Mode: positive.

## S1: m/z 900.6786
- > 33 %: 184.072 900.684 [C54H95NO7P+ (precursor)]
- 8–33 %: 898.670 842.604 [C50H85NO7P+ (C4H10 lost)] 841.608 [C51H86O7P+ (C3H9N lost)] 843.629 840.596 839.579
- ≤ 8 %: 715.607 695.628 239.127 [C13H19O4+] 787.586 339.290 896.682 834.596 717.595 725.563 693.622 840.653 488.414 387.131 626.532
Result: A weak lead: PC O-46:8, C54H94NO7P, [M+H]+. A better scan would help confirm this. RT 623 s.

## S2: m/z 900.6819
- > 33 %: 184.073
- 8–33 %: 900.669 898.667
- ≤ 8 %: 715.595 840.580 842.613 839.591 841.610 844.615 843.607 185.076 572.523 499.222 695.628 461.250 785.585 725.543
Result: Tentative composition C54H95NO7P+. A better scan would help confirm this. RT 596 s.

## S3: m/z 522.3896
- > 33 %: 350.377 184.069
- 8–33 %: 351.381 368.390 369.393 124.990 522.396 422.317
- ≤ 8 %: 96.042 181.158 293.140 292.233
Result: The ion is C27H57NO6P+. A better scan would help confirm this. RT 572 s.

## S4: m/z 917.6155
- > 33 %: 471.237 [C27H35O7+] 527.300 [C31H43O7+] 415.174 [C23H27O7+] 637.301 [C36H45O10+] 693.364 [C40H53O10+] 581.240 528.302 259.165
- 8–33 %: 675.340 582.246 [C32H38O10+•] 731.417 563.227 [C32H35O9+] 184.073 732.424 416.175 472.248 638.314 914.658 676.355 529.299 [C27H45O10+] 725.551 [C49H73O4+ (C7H12O6 lost)]
- ≤ 8 %: 252.179
Result: Tentatively CC(C)(C)c1cc(CCC(=O)OCC(CO)(COC(=O)CCc2cc(C(C)(C)C)c(O)c(C(C)(C)C)c2)COC(=O)CCc2cc(C(C)(C)C)c(O)c(C(C)(C)C)c2)cc(C(C)(C)C)c1O (C56H84O10, [M+H]+). A better scan would help confirm this. RT 608 s.
Structure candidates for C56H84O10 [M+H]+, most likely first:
  CC(C)(C)c1cc(CCC(=O)OCC(CO)(COC(=O)CCc2cc(C(C)(C)C)c(O)c(C(C)(C)C)c2)COC(=O)CCc2cc(C(C)(C)C)c(O)c(C(C)(C)C)c2)cc(C(C)(C)C)c1O (0.67)
  not listed (0.33)

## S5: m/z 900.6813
- > 33 %: 184.073
- 8–33 %: 900.676 [C54H95NO7P+ (precursor)] 898.662 841.607 [C51H86O7P+ (C3H9N lost)]
- ≤ 8 %: 843.621 [C51H88O7P+ (C3H7N lost)] 839.597 840.600 842.621 146.980 185.079 717.614 725.546 86.095 718.607 695.653
Result: A weak lead: PC O-46:8, C54H94NO7P, [M+H]+. A better scan would help confirm this. RT 581 s.

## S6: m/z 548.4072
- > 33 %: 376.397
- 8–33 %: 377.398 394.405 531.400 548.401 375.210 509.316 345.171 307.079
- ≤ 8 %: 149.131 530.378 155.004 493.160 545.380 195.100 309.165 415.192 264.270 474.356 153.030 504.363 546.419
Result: Tentative composition C29H59NO6P+. A better scan would help confirm this. RT 604 s.

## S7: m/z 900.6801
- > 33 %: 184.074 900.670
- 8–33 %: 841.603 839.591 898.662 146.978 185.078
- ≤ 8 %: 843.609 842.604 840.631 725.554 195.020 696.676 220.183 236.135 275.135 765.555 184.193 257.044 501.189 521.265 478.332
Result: Tentative composition C54H95NO7P+. A better scan would help confirm this. RT 610 s.

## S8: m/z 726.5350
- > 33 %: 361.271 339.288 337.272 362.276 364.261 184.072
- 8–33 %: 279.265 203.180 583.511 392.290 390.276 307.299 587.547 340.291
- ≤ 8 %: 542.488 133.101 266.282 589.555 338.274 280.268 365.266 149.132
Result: Tentative composition C41H75NO7P+. What was isolated is the M+2 isotope of that ion. RT 556 s.

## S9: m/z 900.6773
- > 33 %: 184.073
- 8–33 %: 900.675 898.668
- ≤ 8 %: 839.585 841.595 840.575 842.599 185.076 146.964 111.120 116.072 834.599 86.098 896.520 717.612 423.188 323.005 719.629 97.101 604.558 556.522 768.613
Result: A weak lead: PC O-46:8, C54H94NO7P, [M+H]+. RT 612 s.

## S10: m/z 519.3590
- > 33 %: 326.288 [C20H40NS+ (C10H11NO3 lost)]
- 8–33 %: 350.374 184.086 184.068 327.292 120.081 [C8H10N+] 180.192 370.343 371.349 97.099 174.096 87.033 268.309 84.044 [C4H6NO+] 213.113 309.251
- ≤ 8 %: 350.344 121.092 142.024 416.346 405.256 [C23H37N2O2S+ (C7H14O lost)] 225.064
Result: C30H51N2O3S+; most likely C30H50N2O3S as [M+H]+. No structure assigned. A better scan would help confirm this. RT 607 s.
Structure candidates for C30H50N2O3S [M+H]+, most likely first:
  CCCCCCCCC=CCCCCCCCCNC(CS)C(=O)NC(Cc1ccccc1)C(=O)O (in silico) (0.17)
  not listed (0.83)

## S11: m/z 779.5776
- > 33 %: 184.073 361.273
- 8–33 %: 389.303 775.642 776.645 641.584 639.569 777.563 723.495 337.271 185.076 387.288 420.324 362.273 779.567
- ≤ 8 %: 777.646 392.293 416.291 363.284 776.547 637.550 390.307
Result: Tentative composition C45H81NO7P+. RT 627 s.

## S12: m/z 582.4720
- > 33 %: 368.350 [C23H46NO2+] 311.292
- 8–33 %: 369.358 394.366 [C25H48NO2+ (C9H16O4 lost)] 582.469 [C34H64NO6+ (precursor)] 123.115 102.092 [C5H12NO+]
- ≤ 8 %: 115.035 265.254 328.323 368.401 417.295 328.256 376.318 395.373 102.140 355.133 394.420 318.317 504.299 151.147 396.481
Result: The ion is C34H64NO6+. A better scan would help confirm this. RT 582 s.

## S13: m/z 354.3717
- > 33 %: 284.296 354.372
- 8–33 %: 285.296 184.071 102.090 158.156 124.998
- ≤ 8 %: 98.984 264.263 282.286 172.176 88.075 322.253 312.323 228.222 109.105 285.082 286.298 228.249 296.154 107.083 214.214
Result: The ion is C23H48NO+. A better scan would help confirm this. RT 615 s.

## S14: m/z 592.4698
- > 33 %: 104.107 [C5H14NO+] 184.071
- 8–33 %: 592.473 [C32H67NO6P+ (precursor)] 125.000 [C2H6O4P+] 86.096 [C5H12N+] 590.448
- ≤ 8 %: 153.092 105.111 104.133 268.238 166.062 [C5H13NO3P+] 184.107 164.038 181.044 185.078 191.182 546.536 277.163 330.158 433.187 361.193 181.029
Result: A weak lead: LPC O-24:1, C32H66NO6P, [M+H]+. A better scan would help confirm this. RT 585 s.

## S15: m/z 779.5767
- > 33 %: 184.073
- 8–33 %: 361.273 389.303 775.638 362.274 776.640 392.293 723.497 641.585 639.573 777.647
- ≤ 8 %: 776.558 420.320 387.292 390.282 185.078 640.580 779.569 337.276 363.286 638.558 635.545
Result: Tentative composition C45H81NO7P+. RT 615 s.

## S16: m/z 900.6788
- > 33 %: 184.073
- 8–33 %: 900.684 [C54H95NO7P+ (precursor)] 898.660
- ≤ 8 %: 840.585 842.608 841.609 [C51H86O7P+ (C3H9N lost)] 843.626 715.577 [C45H80O4P+ (C9H15NO3 lost)] 839.581 124.997 897.647 185.072 548.255 379.167 342.142 666.478 376.186 560.530 111.115 725.528 667.489 717.620
Result: Tentative composition C54H95NO7P+. A better scan would help confirm this. RT 615 s.

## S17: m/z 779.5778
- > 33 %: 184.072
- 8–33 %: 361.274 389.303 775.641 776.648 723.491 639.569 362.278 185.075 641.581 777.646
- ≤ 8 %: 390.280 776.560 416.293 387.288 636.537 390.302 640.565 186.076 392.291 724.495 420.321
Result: Tentative composition C45H81NO7P+. RT 619 s.

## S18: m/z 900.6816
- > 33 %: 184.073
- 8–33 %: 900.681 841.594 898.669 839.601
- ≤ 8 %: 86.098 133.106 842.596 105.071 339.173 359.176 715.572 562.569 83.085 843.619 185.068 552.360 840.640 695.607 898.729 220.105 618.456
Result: Tentative composition C54H95NO7P+. RT 618 s.

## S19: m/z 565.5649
- > 33 %: 282.278 [C18H36NO+] 310.309 [C20H40NO+]
- 8–33 %: 311.311 283.280 312.313 328.342 184.075
- ≤ 8 %: 309.324 [C20H41N2+] 281.295 [C18H37N2+] 171.134 226.049 299.307 321.123 565.566 [C36H73N2O2+ (precursor)] 239.122 165.094 181.015 113.060 [C6H9O2+] 263.126 177.092 363.164 124.998
Result: Tentatively N-[2-(hexadecanoylamino)ethyl]octadecanamide, CCCCCCCCCCCCCCCCCC(=O)NCCNC(=O)CCCCCCCCCCCCCCC or a related isomer (C36H72N2O2, [M+H]+). A better scan would help confirm this. RT 624 s.
Structure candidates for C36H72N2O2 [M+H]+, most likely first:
  N-[2-(hexadecanoylamino)ethyl]octadecanamide, CCCCCCCCCCCCCCCCCC(=O)NCCNC(=O)CCCCCCCCCCCCCCC (0.69)
  not listed (0.31)

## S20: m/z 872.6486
- > 33 %: 184.073
- ≤ 8 %: 817.608 [C49H86O7P+ (C3H5N lost)] 185.075 872.658 [C52H91NO7P+ (precursor)] 146.981 691.609 813.592 815.589 816.591 870.634 147.027
Result: Tentative composition C52H91NO7P+. A better scan would help confirm this. RT 607 s.

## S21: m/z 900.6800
- > 33 %: 184.072 900.679 [C54H95NO7P+ (precursor)]
- 8–33 %: 841.613 898.656 843.637 839.595 840.598 842.595
- ≤ 8 %: 717.603 719.602 718.623 [C45H85NO3P+ (C9H10O4 lost)] 773.506 267.125 701.508 251.132 185.068 448.291 367.182 418.315 764.544 177.116 603.536
Result: A weak lead: PC O-46:8, C54H94NO7P, [M+H]+. A better scan would help confirm this. RT 626 s.

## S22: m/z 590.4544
- > 33 %: 590.451 [C32H65NO6P+ (precursor)] 184.074 104.105 181.025 [C5H10O5P+] 125.000 [C2H6O4P+]
- 8–33 %: 240.099 [C8H19NO5P+] 86.098 224.140 [C9H23NO3P+] 241.097 [C12H18O3P+] 177.098
- ≤ 8 %: 587.566 559.422 98.983 [H4O4P+] 319.187 119.088 587.470 405.189 588.542
Result: A weak lead: LPC O-24:2, C32H64NO6P, [M+H]+. A better scan would help confirm this. RT 575 s.

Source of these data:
Sample origin: Homo sapiens
Mass spectrometer: maXis
Study design: Longitudinal sputum samples from six adults with cystic fibrosis were collected over about a year through stable periods, exacerbations and antibiotic treatment. The study examines how the microbiome and metabolome change over time and across disease states.
Material: sputum
Method: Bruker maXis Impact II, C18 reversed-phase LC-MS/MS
Extract: ethyl acetate and methanol
Clinical group: cystic fibrosis
Title: Longitudinal CF Sputum Samples
Keywords: Cystic Fibrosis
Repository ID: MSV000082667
